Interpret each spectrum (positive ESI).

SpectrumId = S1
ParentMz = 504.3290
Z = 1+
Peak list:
375.176 / 100 "C21H28O4P+ (loss of C8H19N)"
319.112 / 22 "C17H20O4P+ (loss of C12H27N)"
108.045 / 21
431.239 / 21 "C25H36O4P+ (loss of C4H11N)"
420.657 / 5
463.403 / 4
116.127 / 4
391.441 / 4
220.858 / 4
110.907 / 4
92.951 / 4
END
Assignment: Tentative composition C29H47NO4P+. Eluted at 2099 s.

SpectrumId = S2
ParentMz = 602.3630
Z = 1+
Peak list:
602.363 / 100 "C34H49N3NaO5+ (precursor)"
166.024 / 22 "C4H5N3NaO3+"
384.193 / 19
219.177 / 13
241.159 / 2
END
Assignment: Tentatively Cn1c(=O)n(Cc2cc(C(C)(C)C)c(O)c(C(C)(C)C)c2)c(=O)n(Cc2cc(C(C)(C)C)c(O)c(C(C)(C)C)c2)c1=O or a related isomer (C34H49N3O5, [M+Na]+). Likely class: Benzene and substituted derivatives. Eluted at 2072 s.
Candidates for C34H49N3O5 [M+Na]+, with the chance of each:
- Cn1c(=O)n(Cc2cc(C(C)(C)C)c(O)c(C(C)(C)C)c2)c(=O)n(Cc2cc(C(C)(C)C)c(O)c(C(C)(C)C)c2)c1=O (46%)
- something else (54%)

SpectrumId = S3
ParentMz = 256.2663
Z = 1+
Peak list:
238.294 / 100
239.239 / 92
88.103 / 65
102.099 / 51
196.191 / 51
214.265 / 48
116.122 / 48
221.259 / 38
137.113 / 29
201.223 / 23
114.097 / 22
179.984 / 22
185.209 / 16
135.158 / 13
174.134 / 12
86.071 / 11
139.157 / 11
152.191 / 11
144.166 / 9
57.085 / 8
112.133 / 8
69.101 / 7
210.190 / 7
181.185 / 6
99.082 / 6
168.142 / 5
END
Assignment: Losses from the precursor: NH3 to 239.239. Eluted at 2160 s.

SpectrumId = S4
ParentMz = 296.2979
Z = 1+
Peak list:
296.298 / 100 "C19H38NO+ (precursor)"
97.102 / 20 "C7H13+ (loss of C12H25NO)"
114.093 / 17 "C6H12NO+ (loss of C13H26)"
111.118 / 12 "C8H15+ (loss of C11H23NO)"
135.118 / 12 "C10H15+ (loss of C9H23NO)"
95.087 / 12 "C7H11+"
128.108 / 12 "C7H14NO+ (loss of C12H24)"
261.260 / 11 "C19H33+ (loss of H2O + NH3)"
149.134 / 10 "C11H17+ (loss of C8H21NO)"
142.124 / 10 "C8H16NO+ (loss of C11H22)"
109.102 / 10 "C8H13+ (loss of C11H25NO)"
100.077 / 9 "C5H10NO+ (loss of C14H28)"
121.102 / 9 "C9H13+ (loss of C10H25NO)"
279.271 / 8 "C19H35O+ (loss of NH3)"
125.097 / 7 "C8H13O+ (loss of C11H25N)"
111.082 / 7 "C7H11O+ (loss of C12H27N)"
163.150 / 7
156.140 / 6 "C9H18NO+ (loss of C10H20)"
139.113 / 6 "C9H15O+ (loss of C10H23N)"
107.087 / 5 "C8H11+ (loss of C11H27NO)"
123.118 / 5 "C9H15+ (loss of C10H23NO)"
170.156 / 5 "C10H20NO+ (loss of C9H18)"
97.066 / 5 "C6H9O+ (loss of C13H29N)"
177.166 / 5
153.129 / 4 "C10H17O+ (loss of C9H21N)"
191.181 / 4
125.134 / 3 "C9H17+ (loss of C10H21NO)"
93.071 / 3 "C7H9+"
198.187 / 3 "C12H24NO+ (loss of C7H14)"
167.145 / 3 "C11H19O+ (loss of C8H19N)"
184.171 / 3 "C11H22NO+ (loss of C8H16)"
226.219 / 3 "C14H28NO+ (loss of C5H10)"
205.197 / 3
212.203 / 2 "C13H26NO+ (loss of C6H12)"
137.134 / 2 "C10H17+ (loss of C9H21NO)"
181.161 / 2 "C12H21O+ (loss of C7H17N)"
END
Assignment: Probably FA 19:1 amide, C19H37NO, as [M+H]+. Eluted at 2130 s.

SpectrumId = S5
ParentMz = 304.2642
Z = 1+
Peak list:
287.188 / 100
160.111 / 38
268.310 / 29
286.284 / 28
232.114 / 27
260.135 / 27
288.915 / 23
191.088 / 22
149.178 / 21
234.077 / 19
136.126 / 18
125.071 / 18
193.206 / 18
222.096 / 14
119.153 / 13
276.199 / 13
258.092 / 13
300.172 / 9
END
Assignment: Ion formula C18H35NNaO+; adduct and structure open. Another ion of the same compound would help confirm this. Eluted at 2106 s.

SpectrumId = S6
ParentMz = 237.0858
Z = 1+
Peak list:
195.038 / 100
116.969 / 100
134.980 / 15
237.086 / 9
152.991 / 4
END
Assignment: Reads as calcium adduct ion (CaC8H21O3S+). Eluted at 2150 s.

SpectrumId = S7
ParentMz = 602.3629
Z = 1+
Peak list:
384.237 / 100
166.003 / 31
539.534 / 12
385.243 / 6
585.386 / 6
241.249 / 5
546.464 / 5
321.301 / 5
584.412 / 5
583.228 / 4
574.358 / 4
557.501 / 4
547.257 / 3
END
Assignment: Likely Cn1c(=O)n(Cc2cc(C(C)(C)C)c(O)c(C(C)(C)C)c2)c(=O)n(Cc2cc(C(C)(C)C)c(O)c(C(C)(C)C)c2)c1=O (C34H49N3O5, [M+Na]+). Likely class: Benzene and substituted derivatives. A better scan would help confirm this. Eluted at 2135 s.
Candidates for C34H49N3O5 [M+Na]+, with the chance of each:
- Cn1c(=O)n(Cc2cc(C(C)(C)C)c(O)c(C(C)(C)C)c2)c(=O)n(Cc2cc(C(C)(C)C)c(O)c(C(C)(C)C)c2)c1=O (73%)
- something else (27%)

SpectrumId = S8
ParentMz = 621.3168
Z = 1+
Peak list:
565.255 / 100 "C29H43O7P2+ (loss of C4H8)"
509.188 / 43 "C25H35O7P2+ (loss of C8H16)"
335.176 / 18 "C12H33O6P2+"
433.165 / 15
271.194 / 13 "C15H27O4+"
241.189 / 8
279.092 / 6
453.153 / 5
565.945 / 4
215.099 / 4
END
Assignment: Ion C33H51O7P2+, likely [M+H]+ of C33H50O7P2; structure open. Likely class: Benzene and substituted derivatives. A better scan would help confirm this. Eluted at 2169 s.
Candidates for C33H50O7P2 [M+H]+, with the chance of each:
- CC(C)(C)c1ccc(OP2OCC3(CO2)COP(=O)(Oc2ccc(C(C)(C)C)cc2C(C)(C)C)OC3)c(C(C)(C)C)c1 (29%)
- CC(C)(C)c1ccc(OP2(=O)OCC3(CO2)COP(=O)(c2ccc(C(C)(C)C)cc2C(C)(C)C)OC3)c(C(C)(C)C)c1 (in silico) (3%)
- something else (68%)

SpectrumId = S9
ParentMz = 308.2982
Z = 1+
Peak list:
308.298 / 100 "C20H38NO+ (precursor)"
291.271 / 57 "C20H35O+ (loss of NH3)"
273.261 / 36 "C20H33+ (loss of H2O + NH3)"
109.102 / 12 "C8H13+ (loss of C12H25NO)"
95.087 / 11 "C7H11+"
123.118 / 8 "C9H15+ (loss of C11H23NO)"
97.102 / 8 "C7H13+"
142.124 / 6 "C8H16NO+ (loss of C12H22)"
128.108 / 6 "C7H14NO+ (loss of C13H24)"
114.093 / 6 "C6H12NO+ (loss of C14H26)"
135.118 / 6 "C10H15+ (loss of C10H23NO)"
137.134 / 6 "C10H17+ (loss of C10H21NO)"
161.134 / 5 "C12H17+ (loss of C8H21NO)"
149.134 / 5 "C11H17+ (loss of C9H21NO)"
121.102 / 5 "C9H13+ (loss of C11H25NO)"
156.140 / 5 "C9H18NO+ (loss of C11H20)"
170.156 / 5 "C10H20NO+ (loss of C10H18)"
175.150 / 5
111.118 / 5 "C8H15+ (loss of C12H23NO)"
177.166 / 4 "C13H21+ (loss of C7H17NO)"
193.197 / 4 "C14H25+ (loss of C6H13NO)"
147.118 / 4 "C11H15+ (loss of C9H23NO)"
212.203 / 4 "C13H26NO+ (loss of C7H12)"
198.187 / 4 "C12H24NO+ (loss of C8H14)"
163.150 / 3 "C12H19+ (loss of C8H19NO)"
151.150 / 3 "C11H19+ (loss of C9H19NO)"
133.102 / 3 "C10H13+ (loss of C10H25NO)"
184.171 / 3 "C11H22NO+ (loss of C9H16)"
226.219 / 3 "C14H28NO+ (loss of C6H10)"
179.181 / 3 "C13H23+ (loss of C7H15NO)"
139.113 / 3 "C9H15O+ (loss of C11H23N)"
191.181 / 3 "C14H23+ (loss of C6H15NO)"
165.165 / 3 "C12H21+ (loss of C8H17NO)"
207.213 / 3 "C15H27+ (loss of C5H11NO)"
249.260 / 3 "C18H33+ (loss of C2H5NO)"
189.165 / 3
END
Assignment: Probably FA 20:2 amide, C20H37NO, as [M+H]+. Eluted at 2148 s.

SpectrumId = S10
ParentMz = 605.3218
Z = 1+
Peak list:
335.169 / 100
549.247 / 66
279.057 / 43
271.196 / 43
493.231 / 24 "C26H39O5P2+ (loss of C7H12O)"
297.092 / 15
241.078 / 12
215.097 / 10 "C7H21O3P2+"
223.046 / 7
243.108 / 7
353.099 / 6
158.982 / 5
343.090 / 5 "C15H21O5P2+"
437.121 / 5
399.231 / 5
END
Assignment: Likely Bis (2,4-di-tert-butylphenyl) pentaerythritol diphosphite, CC(C)(C)c1ccc(OP2OCC3(CO2)COP(Oc2ccc(C(C)(C)C)cc2C(C)(C)C)OC3)c(C(C)(C)C)c1 (C33H50O6P2, [M+H]+). Likely class: Benzene and substituted derivatives. A better scan would help confirm this. Eluted at 2163 s.
Candidates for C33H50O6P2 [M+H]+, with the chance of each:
- Bis (2,4-di-tert-butylphenyl) pentaerythritol diphosphite, CC(C)(C)c1ccc(OP2OCC3(CO2)COP(Oc2ccc(C(C)(C)C)cc2C(C)(C)C)OC3)c(C(C)(C)C)c1 (73%)
- something else (27%)

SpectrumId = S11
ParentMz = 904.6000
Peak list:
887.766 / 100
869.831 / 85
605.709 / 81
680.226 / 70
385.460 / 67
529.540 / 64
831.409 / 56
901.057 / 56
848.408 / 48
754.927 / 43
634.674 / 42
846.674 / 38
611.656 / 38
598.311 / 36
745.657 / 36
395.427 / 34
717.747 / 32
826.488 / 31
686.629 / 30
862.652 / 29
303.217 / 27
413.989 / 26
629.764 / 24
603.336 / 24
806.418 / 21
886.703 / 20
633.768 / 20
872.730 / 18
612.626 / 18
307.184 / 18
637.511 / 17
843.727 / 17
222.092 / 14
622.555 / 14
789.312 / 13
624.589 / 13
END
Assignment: Tentative composition C47H87NO13P+. Much of the strong signal is not assigned to this ion. Eluted at 2116 s.

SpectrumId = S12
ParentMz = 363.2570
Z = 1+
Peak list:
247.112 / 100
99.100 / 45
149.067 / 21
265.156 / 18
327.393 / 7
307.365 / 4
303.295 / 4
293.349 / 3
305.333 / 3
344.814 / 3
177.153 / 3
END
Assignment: Ion formula C22H35O4+; adduct and structure open. A better scan would help confirm this. Much of the strong signal is not assigned to this ion. Eluted at 2154 s.

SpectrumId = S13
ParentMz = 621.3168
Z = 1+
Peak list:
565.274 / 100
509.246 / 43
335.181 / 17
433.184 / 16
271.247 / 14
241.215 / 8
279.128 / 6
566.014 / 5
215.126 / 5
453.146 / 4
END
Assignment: Ion formula C33H51O7P2+; adduct and structure open. A better scan would help confirm this. Much of the strong signal is not assigned to this ion. Eluted at 2103 s.

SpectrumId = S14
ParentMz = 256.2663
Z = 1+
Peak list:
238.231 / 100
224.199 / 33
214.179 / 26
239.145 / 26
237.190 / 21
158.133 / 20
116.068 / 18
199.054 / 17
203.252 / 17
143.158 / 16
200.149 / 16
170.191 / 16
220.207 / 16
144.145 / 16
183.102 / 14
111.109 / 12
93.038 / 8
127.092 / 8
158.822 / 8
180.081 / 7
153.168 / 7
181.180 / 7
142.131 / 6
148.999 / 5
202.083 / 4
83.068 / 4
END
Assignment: Tentative composition C16H34NO+. A better scan would help confirm this. Much of the strong signal is not assigned to this ion. Eluted at 2095 s.

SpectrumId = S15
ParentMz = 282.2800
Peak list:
282.282 / 100 "C18H36NO+ (precursor)"
265.256 / 23 "C18H33O+ (loss of NH3)"
247.245 / 21 "C18H31+ (loss of H2O + NH3)"
97.102 / 7 "C7H13+ (loss of C11H23NO)"
114.093 / 5 "C6H12NO+ (loss of C12H24)"
128.108 / 5 "C7H14NO+ (loss of C11H22)"
111.118 / 5 "C8H15+ (loss of C10H21NO)"
135.118 / 5 "C10H15+ (loss of C8H21NO)"
149.134 / 5 "C11H17+ (loss of C7H19NO)"
95.087 / 4 "C7H11+ (loss of C11H25NO)"
142.124 / 4 "C8H16NO+ (loss of C10H20)"
109.102 / 4 "C8H13+ (loss of C10H23NO)"
163.150 / 4
100.077 / 3 "C5H10NO+ (loss of C13H26)"
121.103 / 3 "C9H13+ (loss of C9H23NO)"
156.140 / 3 "C9H18NO+ (loss of C9H18)"
170.156 / 3 "C10H20NO+ (loss of C8H16)"
123.118 / 3 "C9H15+ (loss of C9H21NO)"
184.171 / 3 "C11H22NO+ (loss of C7H14)"
139.113 / 3 "C9H15O+ (loss of C9H21N)"
125.097 / 2 "C8H13O+ (loss of C10H23N)"
111.082 / 2 "C7H11O+ (loss of C11H25N)"
177.166 / 2
212.203 / 2 "C13H26NO+ (loss of C5H10)"
198.187 / 2 "C12H24NO+ (loss of C6H12)"
226.219 / 2 "C14H28NO+ (loss of C4H8)"
97.066 / 2 "C6H9O+ (loss of C12H27N)"
125.134 / 2 "C9H17+ (loss of C9H19NO)"
137.134 / 2 "C10H17+ (loss of C8H19NO)"
153.129 / 2 "C10H17O+ (loss of C8H19N)"
191.181 / 2
151.150 / 1 "C11H19+ (loss of C7H17NO)"
167.145 / 1 "C11H19O+ (loss of C7H17N)"
165.165 / 1 "C12H21+ (loss of C6H15NO)"
195.176 / 1 "C13H23O+ (loss of C5H13N)"
107.087 / 1 "C8H11+ (loss of C10H25NO)"
END
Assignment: A weak lead: FA 18:1 amide, C18H35NO, [M+H]+. Eluted at 2168 s.

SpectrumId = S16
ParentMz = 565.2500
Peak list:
509.190 / 100 "C25H35O7P2+ (loss of C4H8)"
565.252 / 82 "C29H43O7P2+ (precursor)"
279.117 / 47
271.208 / 38 "C19H27O+"
453.129 / 33 "C21H27O7P2+ (loss of C8H16)"
223.054 / 31
335.180 / 28
215.145 / 23 "C15H19O+"
377.096 / 11 "C15H23O7P2+ (loss of C14H20)"
159.083 / 8 "C11H11O+"
327.335 / 6
241.060 / 4
397.069 / 3
END
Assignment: Tentative composition C29H43O7P2+. Eluted at 2111 s.

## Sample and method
Source: Mus musculus
Mass spectrometer: LTQ Orbitrap Velos
Study design: Lipidomics of mouse dendritic cells infected with wild-type West Nile virus (NY strain), compared with mock-inoculated and untreated cells. Cells were sampled over a time course from 0 to 24 hours with two biological replicates per condition.
Preparation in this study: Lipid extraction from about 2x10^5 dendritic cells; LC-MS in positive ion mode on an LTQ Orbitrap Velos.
Treatment: untreated
Time: 0 h
Material: dendritic cells
Method: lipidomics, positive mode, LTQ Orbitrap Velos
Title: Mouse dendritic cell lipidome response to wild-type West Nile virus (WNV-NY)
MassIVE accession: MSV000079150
